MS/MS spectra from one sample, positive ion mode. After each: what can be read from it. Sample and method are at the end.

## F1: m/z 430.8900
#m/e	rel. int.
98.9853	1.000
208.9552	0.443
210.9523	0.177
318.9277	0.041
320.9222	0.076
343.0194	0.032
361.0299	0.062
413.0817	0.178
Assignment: Likely inorganic or metal-containing ion. It comes off at 235 s.

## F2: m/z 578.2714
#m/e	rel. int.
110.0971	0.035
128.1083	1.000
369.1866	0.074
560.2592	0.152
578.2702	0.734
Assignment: Formula candidates: C33H41NO6P+ (score 0.61, explains 82%); C35H36N3O5+ (score 0.09, explains 82%). Assuming C33H41NO6P+: peaks explained: 560.2592 C33H39NO5P+, 369.1866 C19H30O5P+, 128.1083 C7H14NO+. Precursor loses H2O to 560.2592. It comes off at 481 s.

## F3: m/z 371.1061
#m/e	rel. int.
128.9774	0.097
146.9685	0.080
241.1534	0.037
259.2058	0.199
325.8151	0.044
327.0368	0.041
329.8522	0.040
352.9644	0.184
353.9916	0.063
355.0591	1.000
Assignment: Likely siloxane background ion. This scan alone may not settle the call. It comes off at 8 s.

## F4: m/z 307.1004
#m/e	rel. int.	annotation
121.0296	0.466	C7H5O2+
213.0566	0.183	C13H9O3+ loss of C6H6O
307.0993	1.000	precursor
Assignment: Ion C19H15O4+, likely [M+H]+ of C19H14O4; structure open. It comes off at 433 s.
Structure candidates for C19H14O4 [M+H]+, most likely first: O=C(c1ccc(O)cc1)c1ccc(O)cc1-c1ccc(O)cc1: 0.12; something else: 0.88

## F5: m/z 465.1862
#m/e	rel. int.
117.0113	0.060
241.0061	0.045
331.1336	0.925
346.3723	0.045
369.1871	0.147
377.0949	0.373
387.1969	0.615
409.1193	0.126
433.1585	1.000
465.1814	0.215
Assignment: Formula candidates: C24H30N2NaO4S+ (score 0.09, explains 74%). Precursor loses CH4O to 433.1585. It comes off at 384 s.

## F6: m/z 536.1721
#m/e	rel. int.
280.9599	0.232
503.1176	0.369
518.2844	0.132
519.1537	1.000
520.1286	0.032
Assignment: Likely siloxane background ion. This scan alone may not settle the call. It comes off at 73 s.

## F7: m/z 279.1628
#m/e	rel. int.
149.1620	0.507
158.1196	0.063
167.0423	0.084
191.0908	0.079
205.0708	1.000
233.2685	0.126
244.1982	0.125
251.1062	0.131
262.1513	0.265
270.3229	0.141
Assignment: Tentative composition C16H23O4+. This scan alone may not settle the call. Some main peaks are unassigned, so the spectrum may be mixed. It comes off at 81 s.

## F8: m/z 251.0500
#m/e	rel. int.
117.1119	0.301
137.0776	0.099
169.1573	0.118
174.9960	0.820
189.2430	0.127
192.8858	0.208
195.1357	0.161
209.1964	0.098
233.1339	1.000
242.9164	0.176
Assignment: Likely inorganic or metal-containing ion. This scan alone may not settle the call. It comes off at 186 s.

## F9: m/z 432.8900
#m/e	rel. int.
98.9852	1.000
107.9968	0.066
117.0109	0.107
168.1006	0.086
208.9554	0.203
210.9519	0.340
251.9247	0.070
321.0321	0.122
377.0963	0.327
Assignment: Likely inorganic or metal-containing ion. It comes off at 115 s.

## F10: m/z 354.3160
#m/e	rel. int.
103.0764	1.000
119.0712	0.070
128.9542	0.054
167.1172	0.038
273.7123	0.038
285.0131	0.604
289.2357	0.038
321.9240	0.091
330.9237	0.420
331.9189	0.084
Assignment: By mass alone: 119.0712 C5H11O3+, 103.0764 C5H11O2+. It comes off at 389 s.

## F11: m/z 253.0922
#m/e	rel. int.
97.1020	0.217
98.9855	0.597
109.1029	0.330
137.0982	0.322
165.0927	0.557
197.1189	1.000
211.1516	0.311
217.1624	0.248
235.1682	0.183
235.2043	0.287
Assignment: By mass alone: 137.0982 C9H13O+, 109.1029 C8H13+. It comes off at 451 s.

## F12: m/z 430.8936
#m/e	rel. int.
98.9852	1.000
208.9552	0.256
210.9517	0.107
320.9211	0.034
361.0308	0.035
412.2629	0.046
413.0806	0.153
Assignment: Likely inorganic or metal-containing ion. It comes off at 105 s.

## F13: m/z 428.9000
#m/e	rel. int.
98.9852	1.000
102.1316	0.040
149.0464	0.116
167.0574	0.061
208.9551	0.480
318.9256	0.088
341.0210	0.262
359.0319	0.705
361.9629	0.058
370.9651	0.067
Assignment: Likely siloxane background ion. It comes off at 278 s.

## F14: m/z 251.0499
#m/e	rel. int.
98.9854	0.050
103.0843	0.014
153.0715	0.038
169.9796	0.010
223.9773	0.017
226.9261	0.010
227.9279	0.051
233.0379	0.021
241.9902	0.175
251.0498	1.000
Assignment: Likely inorganic or metal-containing ion. It comes off at 31 s.

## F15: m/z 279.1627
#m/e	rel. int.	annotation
95.0864	0.656	C7H11+
109.1026	0.397	C8H13+
121.1021	0.260	C9H13+
123.1179	0.245	C9H15+
135.1190	0.287	C10H15+
149.0255	0.316	C8H5O3+
223.1350	0.372	C13H19O3+ loss of C3H4O
244.2167	0.503
261.2237	0.634
262.2276	1.000
Assignment: Ion C16H23O4+, likely [M+H]+ of C16H22O4; structure open. Class: Benzene and substituted derivatives. It comes off at 437 s.
Structure candidates for C16H22O4 [M+H]+, most likely first: Dibutyl phthalate, CCCCOC(=O)c1ccccc1C(=O)OCCCC: 0.30; Diisobutyl phthalate, CC(C)COC(=O)c1ccccc1C(=O)OCC(C)C: 0.11; MEHP, CCCCC(CC)COC(=O)c1ccccc1C(=O)O: 0.05; something else: 0.54

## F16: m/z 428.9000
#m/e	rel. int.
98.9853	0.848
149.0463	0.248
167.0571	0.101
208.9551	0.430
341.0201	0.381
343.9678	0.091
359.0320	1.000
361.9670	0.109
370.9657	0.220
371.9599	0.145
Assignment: Likely siloxane background ion. It comes off at 175 s.

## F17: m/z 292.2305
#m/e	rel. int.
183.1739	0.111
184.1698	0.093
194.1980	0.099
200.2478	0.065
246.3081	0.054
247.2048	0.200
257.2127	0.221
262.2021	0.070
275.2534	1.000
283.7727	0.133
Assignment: Tentative composition C18H30NO2+. This scan alone may not settle the call. Some main peaks are unassigned, so the spectrum may be mixed. It comes off at 304 s.

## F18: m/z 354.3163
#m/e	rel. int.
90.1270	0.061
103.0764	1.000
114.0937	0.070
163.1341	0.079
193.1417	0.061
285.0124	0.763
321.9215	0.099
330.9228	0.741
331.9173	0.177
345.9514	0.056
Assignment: By mass alone: 103.0764 C5H11O2+. It comes off at 294 s.

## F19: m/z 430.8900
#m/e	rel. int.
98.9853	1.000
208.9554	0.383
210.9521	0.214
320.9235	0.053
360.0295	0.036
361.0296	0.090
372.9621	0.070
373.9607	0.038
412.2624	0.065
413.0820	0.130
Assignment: Likely inorganic or metal-containing ion. It comes off at 378 s.

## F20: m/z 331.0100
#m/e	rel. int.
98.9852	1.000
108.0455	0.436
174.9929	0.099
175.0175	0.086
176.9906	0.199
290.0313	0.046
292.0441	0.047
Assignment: Formula candidates: C9H8N4O8P+ (score 0.25, explains 86%). By mass alone: 108.0455 C6H6NO+. It comes off at 129 s.

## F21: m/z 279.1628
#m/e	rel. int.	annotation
95.0862	0.098	C7H11+
109.1022	0.121	C8H13+
135.1187	0.094	C10H15+
149.0249	0.225	C8H5O3+
177.0564	0.518	C10H9O3+
191.0718	0.721	C11H11O3+ loss of C5H12O
247.1347	0.248	C15H19O3+ loss of CH4O
261.1515	0.713	C16H21O3+ loss of H2O
261.2226	0.124
279.1602	1.000	precursor
Assignment: Ion C16H23O4+, likely [M+H]+ of C16H22O4; structure open. It comes off at 354 s.

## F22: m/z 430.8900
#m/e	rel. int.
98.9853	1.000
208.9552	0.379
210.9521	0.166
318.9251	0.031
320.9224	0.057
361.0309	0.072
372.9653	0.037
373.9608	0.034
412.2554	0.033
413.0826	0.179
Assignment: Likely inorganic or metal-containing ion. It comes off at 170 s.

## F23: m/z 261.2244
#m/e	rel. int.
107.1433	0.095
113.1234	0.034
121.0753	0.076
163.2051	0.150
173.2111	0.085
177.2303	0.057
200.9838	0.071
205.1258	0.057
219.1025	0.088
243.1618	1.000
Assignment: Ion formula C18H29O+; adduct and structure open. This scan alone may not settle the call. Some main peaks are unassigned, so the spectrum may be mixed. It comes off at 469 s.

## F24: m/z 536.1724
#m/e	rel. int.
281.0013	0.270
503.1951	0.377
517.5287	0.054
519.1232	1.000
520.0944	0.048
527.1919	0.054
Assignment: Likely siloxane background ion. This scan alone may not settle the call. It comes off at 497 s.

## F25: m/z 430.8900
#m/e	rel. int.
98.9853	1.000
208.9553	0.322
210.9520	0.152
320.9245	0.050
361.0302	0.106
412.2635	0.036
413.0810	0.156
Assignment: Likely inorganic or metal-containing ion. It comes off at 45 s.

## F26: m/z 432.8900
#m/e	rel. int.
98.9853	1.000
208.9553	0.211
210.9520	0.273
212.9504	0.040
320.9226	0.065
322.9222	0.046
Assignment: Likely inorganic or metal-containing ion. It comes off at 237 s.

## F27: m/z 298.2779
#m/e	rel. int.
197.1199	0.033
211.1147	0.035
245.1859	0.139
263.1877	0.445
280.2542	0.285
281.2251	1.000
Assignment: Ion formula C18H36NO2+; adduct and structure open. This scan alone may not settle the call. Some main peaks are unassigned, so the spectrum may be mixed. It comes off at 323 s.

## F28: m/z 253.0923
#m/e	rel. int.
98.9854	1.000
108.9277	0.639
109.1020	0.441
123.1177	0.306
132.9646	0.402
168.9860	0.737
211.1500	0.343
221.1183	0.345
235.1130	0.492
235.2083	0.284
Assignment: No annotation. It comes off at 511 s.

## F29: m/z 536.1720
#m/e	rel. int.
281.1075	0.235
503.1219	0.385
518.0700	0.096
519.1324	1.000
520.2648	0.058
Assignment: Likely siloxane background ion. This scan alone may not settle the call. It comes off at 203 s.

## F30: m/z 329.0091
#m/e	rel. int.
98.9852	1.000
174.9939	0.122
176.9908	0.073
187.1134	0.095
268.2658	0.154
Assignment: Formula candidates: C9H12N2NaO6P2+ (score 0.13, explains 60%). It comes off at 476 s.

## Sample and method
Organism or sample type: Mus musculus
MS platform: LTQ Orbitrap Velos
Preparation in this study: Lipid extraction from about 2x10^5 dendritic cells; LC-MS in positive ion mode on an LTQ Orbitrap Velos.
Treatment: West Nile virus wild type (WNV-NY)
Time: 4 h
Method: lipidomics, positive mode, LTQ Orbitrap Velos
Material: dendritic cells
Study: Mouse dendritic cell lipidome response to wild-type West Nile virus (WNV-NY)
Keywords: omics, proteomics, West Nile virus
Repository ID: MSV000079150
